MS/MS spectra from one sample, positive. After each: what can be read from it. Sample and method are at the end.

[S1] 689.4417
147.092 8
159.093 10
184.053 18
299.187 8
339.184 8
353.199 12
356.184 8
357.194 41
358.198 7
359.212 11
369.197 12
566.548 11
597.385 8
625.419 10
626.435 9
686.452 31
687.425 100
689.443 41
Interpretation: No formula scored well. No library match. It comes off at 8.3 min.

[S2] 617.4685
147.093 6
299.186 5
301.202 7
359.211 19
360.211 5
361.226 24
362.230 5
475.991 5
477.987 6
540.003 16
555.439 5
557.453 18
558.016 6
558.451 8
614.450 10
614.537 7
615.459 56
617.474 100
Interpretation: No formula scored well. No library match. It comes off at 9.7 min.

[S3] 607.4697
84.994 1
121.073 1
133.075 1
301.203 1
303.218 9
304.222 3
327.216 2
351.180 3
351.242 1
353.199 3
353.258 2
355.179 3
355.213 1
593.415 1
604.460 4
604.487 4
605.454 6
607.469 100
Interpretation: No formula scored well. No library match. It comes off at 9.7 min.

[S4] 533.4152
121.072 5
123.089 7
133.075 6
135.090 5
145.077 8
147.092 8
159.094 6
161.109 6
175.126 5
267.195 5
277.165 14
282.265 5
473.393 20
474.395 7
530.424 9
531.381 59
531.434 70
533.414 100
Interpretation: Mass differences fit C2H4O2 to 473.393. No formula scored well. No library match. It comes off at 9.8 min.

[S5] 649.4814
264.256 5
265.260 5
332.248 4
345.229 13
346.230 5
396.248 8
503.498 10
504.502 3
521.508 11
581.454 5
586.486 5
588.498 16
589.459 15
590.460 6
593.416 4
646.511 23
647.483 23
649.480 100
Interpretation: Mass differences fit C4H8 to 593.416, C2H4O2 to 589.459. No formula scored well. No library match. It comes off at 10.0 min.

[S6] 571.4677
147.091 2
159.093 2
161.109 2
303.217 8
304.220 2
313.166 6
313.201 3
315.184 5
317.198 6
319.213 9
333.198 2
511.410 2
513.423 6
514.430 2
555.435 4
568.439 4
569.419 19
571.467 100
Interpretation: No formula scored well. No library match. It comes off at 10.1 min.

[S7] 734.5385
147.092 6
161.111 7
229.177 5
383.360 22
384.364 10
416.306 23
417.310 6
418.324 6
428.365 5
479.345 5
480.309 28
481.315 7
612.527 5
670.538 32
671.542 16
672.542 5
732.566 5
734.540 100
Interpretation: No formula scored well. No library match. It comes off at 10.5 min.

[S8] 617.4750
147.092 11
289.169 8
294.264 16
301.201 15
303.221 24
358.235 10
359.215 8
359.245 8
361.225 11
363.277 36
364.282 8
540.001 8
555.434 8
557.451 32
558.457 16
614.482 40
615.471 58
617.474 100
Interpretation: No formula scored well. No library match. It comes off at 10.6 min.

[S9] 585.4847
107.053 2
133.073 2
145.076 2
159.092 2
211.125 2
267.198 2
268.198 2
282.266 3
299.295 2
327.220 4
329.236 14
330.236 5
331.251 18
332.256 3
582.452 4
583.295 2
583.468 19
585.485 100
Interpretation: Low-mass fragments fit 145.076 C9H9N2+. No formula scored well. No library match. It comes off at 11.3 min.

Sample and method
Organism: Sarcophyton glaucum
Instrument: maXis
Material: soft coral crude extract
Setting: Short Drop-Off
Method: C18 reverse phase, ESI positive, maXis
Extract: dichloromethane-methanol (1:1)
Strain: S. glaucum clade F
Latitude and longitude as deposited: 7.27 N, 134.53 E
Data set: Sarcophyton coral samples from Palau
Repository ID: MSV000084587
